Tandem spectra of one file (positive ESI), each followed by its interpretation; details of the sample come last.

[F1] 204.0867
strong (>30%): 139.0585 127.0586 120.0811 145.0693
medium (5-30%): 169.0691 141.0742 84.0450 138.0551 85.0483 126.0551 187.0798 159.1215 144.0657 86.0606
Composition C8H14NO5+; not identified further. Some main peaks are unassigned, so the spectrum may be mixed. It comes off at 233 s.

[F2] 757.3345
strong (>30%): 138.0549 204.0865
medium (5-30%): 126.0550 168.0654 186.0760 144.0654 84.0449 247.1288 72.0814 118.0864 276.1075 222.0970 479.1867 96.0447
Low-mass fragments fit 168.0654 C8H10NO3+, 144.0654 C6H10NO3+, 138.0549 C7H8NO2+, 126.0550 C6H8NO2+, 118.0864 C5H12NO2+, 96.0447 C5H6NO+, 84.0449 C4H6NO+, 72.0814 C4H10N+. It comes off at 244 s.

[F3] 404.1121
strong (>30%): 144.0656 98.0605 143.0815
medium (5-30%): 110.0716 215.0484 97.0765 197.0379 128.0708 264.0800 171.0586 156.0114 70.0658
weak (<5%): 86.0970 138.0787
Tentatively COC1(NC(=O)CCCC(N)C(=O)O)C(=O)N2C(C(=O)O)=C(CO)CSC21 or a related isomer (C15H21N3O8S, [M+H]+). Estimated probability 0.51. It comes off at 252 s.
Fragment ions: 70.0658 C4H8N+; 86.0970 C5H12N+; 97.0765 C5H9N2+; 98.0605 C5H8NO+; 110.0716 C5H8N3+; 128.0708 C6H10NO2+; 143.0815 C6H11N2O2+; 144.0656 C6H10NO3+; 156.0114 C6H6NO2S+; 171.0586 C7H11N2OS+; 197.0379 C8H9N2O2S+; 215.0484 C8H11N2O3S+; 264.0800 C12H14N3O2S+
Ranked candidates for C15H21N3O8S [M+H]+: COC1(NC(=O)CCCC(N)C(=O)O)C(=O)N2C(C(=O)O)=C(CO)CSC21: 27%; something else: 73%

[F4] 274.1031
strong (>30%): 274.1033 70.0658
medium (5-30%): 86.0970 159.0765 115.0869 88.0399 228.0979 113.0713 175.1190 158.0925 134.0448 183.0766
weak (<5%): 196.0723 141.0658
Ion formula probably C10H16N3O6+. Estimated probability 0.81. It comes off at 248 s.
Fragment ions: 70.0658 C4H8N+; 86.0970 C5H12N+; 88.0399 C3H6NO2+; 113.0713 C5H9N2O+; 115.0869 C5H11N2O+; 134.0448 C4H8NO4+; 141.0658 C6H9N2O2+; 158.0925 C6H12N3O2+; 159.0765 C6H11N2O3+; 183.0766 C8H11N2O3+ (C2H5NO3 lost); 196.0723 C8H10N3O3+ (C2H6O3 lost); 228.0979 C9H14N3O4+ (CH2O2 lost); 274.1033 C10H16N3O6+ (precursor)

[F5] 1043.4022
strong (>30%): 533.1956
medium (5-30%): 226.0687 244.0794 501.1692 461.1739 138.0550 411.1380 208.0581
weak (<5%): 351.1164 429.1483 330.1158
Ion formula probably C40H68N4NaO26+. This ion alone may not settle the call. Some main peaks are unassigned, so the spectrum may be mixed. It comes off at 250 s.

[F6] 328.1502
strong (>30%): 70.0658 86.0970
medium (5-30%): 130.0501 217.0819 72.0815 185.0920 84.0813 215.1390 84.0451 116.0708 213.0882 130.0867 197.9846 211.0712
C14H22N3O6+; most likely C14H21N3O6 as [M+H]+. No structure assigned. Estimated probability 0.82. It comes off at 249 s.
Fragment ions: 70.0658 C4H8N+; 72.0815 C4H10N+; 84.0451 C4H6NO+; 84.0813 C5H10N+; 86.0970 C5H12N+; 116.0708 C5H10NO2+; 130.0501 C5H8NO3+; 130.0867 C6H12NO2+; 185.0920 C8H13N2O3+; 211.0712 C9H11N2O4+; 213.0882 C9H13N2O4+; 215.1390 C10H19N2O3+; 217.0819 C8H13N2O5+

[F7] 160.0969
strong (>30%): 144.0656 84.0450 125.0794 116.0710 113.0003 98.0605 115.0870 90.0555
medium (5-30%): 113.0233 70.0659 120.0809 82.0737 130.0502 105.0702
C7H14NO3+; most likely C7H13NO3 as [M+H]+. No structure assigned. Estimated probability 0.89. It comes off at 286 s.
Fragment ions: 70.0659 C4H8N+ (C3H6O3 lost); 84.0450 C4H6NO+ (C3H8O2 lost); 90.0555 C3H8NO2+ (C4H6O lost); 98.0605 C5H8NO+ (C2H6O2 lost); 116.0710 C5H10NO2+ (C2H4O lost); 130.0502 C5H8NO3+ (C2H6 lost); 144.0656 C6H10NO3+ (CH4 lost)

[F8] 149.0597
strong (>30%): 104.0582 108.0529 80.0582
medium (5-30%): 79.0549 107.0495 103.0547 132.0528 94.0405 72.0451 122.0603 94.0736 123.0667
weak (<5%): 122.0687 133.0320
C9H9O2+; most likely C9H8O2 as [M+H]+. No structure assigned. Some main peaks are unassigned, so the spectrum may be mixed. It comes off at 221 s.

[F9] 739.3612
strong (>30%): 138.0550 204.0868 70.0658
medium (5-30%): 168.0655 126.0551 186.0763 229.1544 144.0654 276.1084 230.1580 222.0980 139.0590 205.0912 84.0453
Low-mass fragments fit 168.0655 C8H10NO3+, 144.0654 C6H10NO3+, 138.0550 C7H8NO2+, 126.0551 C6H8NO2+. It comes off at 262 s.

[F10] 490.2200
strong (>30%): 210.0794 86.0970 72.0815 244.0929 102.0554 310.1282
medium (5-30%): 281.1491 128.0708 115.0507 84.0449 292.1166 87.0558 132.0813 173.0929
Low-mass fragments fit 173.0929 C7H13N2O3+, 132.0813 C9H10N+, 128.0708 C6H10NO2+, 115.0507 C4H7N2O2+, 102.0554 C4H8NO2+, 87.0558 C3H7N2O+, 86.0970 C5H12N+, 84.0449 C4H6NO+. Often a marker: 86.0970 (leucine or isoleucine immonium), 84.0449 (glutamate or glutamine fragment); isomers are possible. It comes off at 280 s.

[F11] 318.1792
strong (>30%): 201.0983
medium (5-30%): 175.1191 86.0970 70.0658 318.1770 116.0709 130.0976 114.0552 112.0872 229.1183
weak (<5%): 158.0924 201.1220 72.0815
Low-mass fragments fit 130.0976 C5H12N3O+, 116.0709 C5H10NO2+, 114.0552 C5H8NO2+, 112.0872 C5H10N3+, 86.0970 C5H12N+. Often a marker: 86.0970 (leucine or isoleucine immonium); isomers are possible. It comes off at 274 s.

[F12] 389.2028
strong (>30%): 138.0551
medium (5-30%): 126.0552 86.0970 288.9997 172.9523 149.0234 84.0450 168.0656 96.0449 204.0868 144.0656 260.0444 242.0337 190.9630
Ion formula probably C16H29N4O7+. Estimated probability 0.59. It comes off at 247 s.
Fragment ions: 84.0450 C4H6NO+; 86.0970 C5H12N+; 96.0449 C5H6NO+; 126.0552 C6H8NO2+; 138.0551 C7H8NO2+; 144.0656 C6H10NO3+; 149.0234 C8H5O3+; 168.0656 C8H10NO3+; 204.0868 C8H14NO5+
Ranked candidates for C16H28N4O7 [M+H]+: CCc1cn(CCOCCOC2OC(CO)C(O)C(O)C2NC(C)=O)nn1: 14%; something else: 86%

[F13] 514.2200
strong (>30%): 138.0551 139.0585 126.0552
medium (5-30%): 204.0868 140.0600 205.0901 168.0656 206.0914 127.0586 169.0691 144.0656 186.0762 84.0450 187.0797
Low-mass fragments fit 168.0656 C8H10NO3+, 144.0656 C6H10NO3+, 138.0551 C7H8NO2+, 126.0552 C6H8NO2+, 84.0450 C4H6NO+. It comes off at 255 s.

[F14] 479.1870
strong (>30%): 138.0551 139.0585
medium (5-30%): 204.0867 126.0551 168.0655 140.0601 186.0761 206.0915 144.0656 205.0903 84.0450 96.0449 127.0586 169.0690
Likely (NAG)(NAM)-None, CC(=O)NC1C(OC2C(CO)OC(O)C(NC(C)=O)C2OC(C)C(=O)O)OC(CO)C(O)C1O or a close isomer (C19H32N2O13, [M+H-H2O]+). Class: Organooxygen compounds. Estimated probability 0.78. It comes off at 262 s.
Fragment ions: 84.0450 C4H6NO+; 96.0449 C5H6NO+; 126.0551 C6H8NO2+; 138.0551 C7H8NO2+; 144.0656 C6H10NO3+; 168.0655 C8H10NO3+; 186.0761 C8H12NO4+; 204.0867 C8H14NO5+
Ranked candidates: (NAG)(NAM)-None, CC(=O)NC1C(OC2C(CO)OC(O)C(NC(C)=O)C2OC(C)C(=O)O)OC(CO)C(O)C1O as [M+H-H2O]+: 14%; (NAG)(anNAM)-None, CC(=O)NC1C(OC2C3COC(O3)C(NC(C)=O)C2OC(C)C(=O)O)OC(CO)C(O)C1O as [M+H]+: 4%; something else: 82%

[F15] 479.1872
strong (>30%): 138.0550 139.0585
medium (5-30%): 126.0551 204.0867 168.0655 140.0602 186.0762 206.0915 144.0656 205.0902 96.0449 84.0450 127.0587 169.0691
Likely (NAG)(NAM)-None, CC(=O)NC1C(OC2C(CO)OC(O)C(NC(C)=O)C2OC(C)C(=O)O)OC(CO)C(O)C1O or a close isomer (C19H32N2O13, [M+H-H2O]+). Class: Organooxygen compounds. Estimated probability 0.78. It comes off at 238 s.
Fragment ions: 84.0450 C4H6NO+; 96.0449 C5H6NO+; 126.0551 C6H8NO2+; 138.0550 C7H8NO2+; 144.0656 C6H10NO3+; 168.0655 C8H10NO3+; 186.0762 C8H12NO4+; 204.0867 C8H14NO5+
Ranked candidates: (NAG)(NAM)-None, CC(=O)NC1C(OC2C(CO)OC(O)C(NC(C)=O)C2OC(C)C(=O)O)OC(CO)C(O)C1O as [M+H-H2O]+: 14%; (NAG)(anNAM)-None, CC(=O)NC1C(OC2C3COC(O3)C(NC(C)=O)C2OC(C)C(=O)O)OC(CO)C(O)C1O as [M+H]+: 4%; something else: 82%

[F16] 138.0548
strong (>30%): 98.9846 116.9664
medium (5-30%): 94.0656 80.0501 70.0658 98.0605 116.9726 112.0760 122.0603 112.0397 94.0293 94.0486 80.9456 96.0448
Composition C7H8NO2+; not identified further. Some main peaks are unassigned, so the spectrum may be mixed. It comes off at 253 s.

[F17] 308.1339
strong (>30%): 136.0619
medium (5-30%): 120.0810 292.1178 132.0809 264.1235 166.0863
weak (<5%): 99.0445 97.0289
Composition C12H22NO8+; not identified further. A better scan would help confirm this. It comes off at 264 s.

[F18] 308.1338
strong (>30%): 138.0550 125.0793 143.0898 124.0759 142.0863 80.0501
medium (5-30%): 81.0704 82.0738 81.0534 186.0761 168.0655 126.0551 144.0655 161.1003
C12H22NO8+; most likely C12H21NO8 as [M+H]+. No structure assigned. Estimated probability 0.76. It comes off at 232 s.
Fragment ions: 80.0501 C5H6N+; 81.0704 C6H9+; 124.0759 C7H10NO+; 126.0551 C6H8NO2+; 138.0550 C7H8NO2+; 142.0863 C7H12NO2+; 144.0655 C6H10NO3+; 168.0655 C8H10NO3+; 186.0761 C8H12NO4+

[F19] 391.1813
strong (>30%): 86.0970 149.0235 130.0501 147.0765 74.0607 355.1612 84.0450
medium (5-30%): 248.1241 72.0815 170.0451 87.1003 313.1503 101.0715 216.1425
Mass differences fit 2 H2O to 355.1612. Low-mass fragments fit 170.0451 C7H8NO4+, 147.0765 C5H11N2O3+, 130.0501 C5H8NO3+, 101.0715 C4H9N2O+, 86.0970 C5H12N+, 84.0450 C4H6NO+, 74.0607 C3H8NO+, 72.0815 C4H10N+. Often a marker: 86.0970 (leucine or isoleucine immonium), 84.0450 (glutamate or glutamine fragment); isomers are possible. Candidate ion formulas, none certain: C17H32N2O4PS+ 0.49. It comes off at 234 s.

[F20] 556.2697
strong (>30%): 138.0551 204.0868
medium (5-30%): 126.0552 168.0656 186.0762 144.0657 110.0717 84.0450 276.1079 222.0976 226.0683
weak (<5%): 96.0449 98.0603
C22H42N3O13+; most likely C22H38N2O13 as [M+NH4]+. No structure assigned. Class: Organooxygen compounds. Estimated probability 0.78. It comes off at 258 s.
Fragment ions: 84.0450 C4H6NO+; 96.0449 C5H6NO+; 98.0603 C5H8NO+; 110.0717 C5H8N3+; 126.0552 C6H8NO2+; 138.0551 C7H8NO2+; 144.0657 C6H10NO3+; 168.0656 C8H10NO3+; 186.0762 C8H12NO4+; 204.0868 C8H14NO5+; 222.0976 C8H16NO6+; 226.0683 C5H12N3O7+; 276.1079 C11H18NO7+

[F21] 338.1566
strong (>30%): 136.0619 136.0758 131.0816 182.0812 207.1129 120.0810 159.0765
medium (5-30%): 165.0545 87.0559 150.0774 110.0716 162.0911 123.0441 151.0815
Ion formula probably C13H20N7O4+. A better scan would help confirm this. Estimated probability 0.71. It comes off at 240 s.
Fragment ions: 87.0559 C3H7N2O+; 110.0716 C5H8N3+; 120.0810 C8H10N+; 123.0441 C7H7O2+; 131.0816 C5H11N2O2+; 136.0619 C5H6N5+; 136.0758 C8H10NO+; 150.0774 C6H8N5+; 159.0765 C6H11N2O3+; 182.0812 C9H12NO3+

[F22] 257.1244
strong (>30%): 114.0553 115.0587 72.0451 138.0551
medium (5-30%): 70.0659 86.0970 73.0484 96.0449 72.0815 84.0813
Ion formula probably C10H17N4O4+. Estimated probability 0.51. It comes off at 228 s.
Fragment ions: 70.0659 C4H8N+; 72.0451 C3H6NO+; 72.0815 C4H10N+; 84.0813 C5H10N+; 86.0970 C5H12N+; 96.0449 C5H6NO+; 114.0553 C5H8NO2+; 138.0551 C7H8NO2+

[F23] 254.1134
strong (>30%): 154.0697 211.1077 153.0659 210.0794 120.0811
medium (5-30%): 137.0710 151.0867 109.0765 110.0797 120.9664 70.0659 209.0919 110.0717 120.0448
Mass differences fit HNCO to 211.1077, CH3NO to 209.0919. Low-mass fragments fit 153.0659 C7H9N2O2+, 151.0867 C8H11N2O+, 137.0710 C7H9N2O+, 120.0811 C8H10N+, 110.0717 C5H8N3+, 109.0765 C6H9N2+. Often a marker: 120.0811 (phenylalanine immonium), 110.0717 (histidine immonium); isomers are possible. It comes off at 263 s.

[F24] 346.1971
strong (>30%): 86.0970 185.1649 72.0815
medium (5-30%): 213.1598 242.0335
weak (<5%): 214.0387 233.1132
C15H28N3O6+; most likely C15H27N3O6 as [M+H]+. No structure assigned. Class: Polypeptides. Estimated probability 0.97. It comes off at 252 s.
Fragment ions: 72.0815 C4H10N+; 86.0970 C5H12N+; 185.1649 C10H21N2O+; 213.1598 C11H21N2O2+; 233.1132 C9H17N2O5+
Ranked candidates for C15H27N3O6 [M+H]+: Leu-Val-Asp, CC(C)CC(N)C(=O)NC(C(=O)NC(CC(=O)O)C(=O)O)C(C)C: 30%; Ile-Val-Asp, CCC(C)C(N)C(=O)NC(C(=O)NC(CC(=O)O)C(=O)O)C(C)C: 10%; something else: 60%

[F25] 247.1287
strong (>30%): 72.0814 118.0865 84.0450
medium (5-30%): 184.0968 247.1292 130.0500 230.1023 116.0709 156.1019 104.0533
[M+H]+ of C10H18N2O5, probably gamma-glutamylvaline, CC(C)C(NC(=O)CCC(N)C(=O)O)C(=O)O. Class: Carboxylic acids and derivatives. Estimated probability 0.71. It comes off at 256 s.
Fragment ions: 72.0814 C4H10N+ valine immonium; 84.0450 C4H6NO+; 116.0709 C5H10NO2+ (*NC(C(=O)O)C(C)C); 118.0865 C5H12NO2+ (*NC(C(=O)O)C(C)C); 130.0500 C5H8NO3+ (*C(=O)CCC(N)C(=O)O); 156.1019 C8H14NO2+ (C2H5NO3 lost); 184.0968 C9H14NO3+ (CH5NO2 lost); 230.1023 C10H16NO5+ (NH3 lost); 247.1292 C10H19N2O5+ (precursor)
Ranked candidates for C10H18N2O5 [M+H]+: gamma-glutamylvaline, CC(C)C(NC(=O)CCC(N)C(=O)O)C(=O)O: 71%; 2-amino-5-[[(1S)-1-carboxybutyl]amino]-5-oxopentanoic acid, CCCC(NC(=O)CCC(N)C(=O)O)C(=O)O: 4%; something else: 25%

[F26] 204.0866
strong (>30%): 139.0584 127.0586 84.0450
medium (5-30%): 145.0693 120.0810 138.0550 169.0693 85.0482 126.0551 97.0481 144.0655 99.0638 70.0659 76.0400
Composition C8H14NO5+; not identified further. Possibly formed in the source. It comes off at 261 s.

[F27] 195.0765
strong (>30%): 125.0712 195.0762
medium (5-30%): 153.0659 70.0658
Tentatively O=C(O)CC1NC(=O)C2CCCN2C1=O or a related isomer (C9H12N2O4, [M+H-H2O]+). Estimated probability 0.59. It comes off at 241 s.
Fragment ions: 70.0658 C4H8N+; 125.0712 C6H9N2O+ (C3H2O2 lost); 153.0659 C7H9N2O2+ (C2H2O lost); 195.0762 C9H11N2O3+ (precursor)
Ranked candidates for C9H12N2O4 [M+H-H2O]+: O=C(O)CC1NC(=O)C2CCCN2C1=O: 59%; something else: 41%

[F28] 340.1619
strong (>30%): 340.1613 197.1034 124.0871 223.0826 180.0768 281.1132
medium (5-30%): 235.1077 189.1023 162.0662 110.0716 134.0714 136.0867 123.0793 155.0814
Candidate ion formulas, none certain: C14H22N5O5+ 0.82. The first would be C14H21N5O5 as [M+H]+. If C14H22N5O5+: main product ions: 281.1132 C13H17N2O5+, 235.1077 C12H15N2O3+, 223.0826 C9H11N4O3+, 197.1034 C8H13N4O2+, 189.1023 C11H13N2O+, 180.0768 C8H10N3O2+, 162.0662 C8H8N3O+, 155.0814 C7H11N2O2+, 136.0867 C7H10N3+, 134.0714 C7H8N3+, 124.0871 C6H10N3+, 110.0716 C5H8N3+. It comes off at 277 s.

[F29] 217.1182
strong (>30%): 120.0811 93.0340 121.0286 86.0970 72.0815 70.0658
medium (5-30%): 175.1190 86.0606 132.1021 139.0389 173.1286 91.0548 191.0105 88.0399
C9H17N2O4+; most likely C9H16N2O4 as [M+H]+. No structure assigned. Estimated probability 0.72. It comes off at 256 s.
Fragment ions: 70.0658 C4H8N+; 72.0815 C4H10N+; 86.0606 C4H8NO+; 86.0970 C5H12N+; 88.0399 C3H6NO2+; 91.0548 C7H7+; 93.0340 C6H5O+; 120.0811 C8H10N+ (CH7NO4 lost); 121.0286 C7H5O2+ (C2H12N2O2 lost); 132.1021 C6H14NO2+ (C3H3NO2 lost); 139.0389 C7H7O3+ (C2H10N2O lost); 173.1286 C8H17N2O2+ (CO2 lost)

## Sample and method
Sample origin: Streptomyces clavuligerus
This injection: strain: ATCC 27064
Data set: Streptomyces clavuligerus Lab
Tags: Specialized metabolites
